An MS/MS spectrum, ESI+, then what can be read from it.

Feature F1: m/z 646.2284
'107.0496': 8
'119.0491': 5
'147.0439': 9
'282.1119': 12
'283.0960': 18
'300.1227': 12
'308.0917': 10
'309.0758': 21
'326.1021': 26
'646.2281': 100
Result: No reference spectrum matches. Ranked ion formulas (unconfirmed): C35H36NO11+, score 0.61. If C35H36NO11+: peaks explained: 326.1021 C18H16NO5+, 309.0758 C18H13O5+, 308.0917 C18H14NO4+, 300.1227 C17H18NO4+, 283.0960 C17H15O4+, 282.1119 C17H16NO3+, 147.0439 C9H7O2+, 119.0491 C8H7O+, 107.0496 C7H7O+. Energy setting: 27.5.

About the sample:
Organism listed for the study: Taxus wallichiana var. chinensis
MS platform: Q Exactive
Data set: Reference metabolome of Taxus wallichiana var. chinensis, several tissues, redundant spectra removed
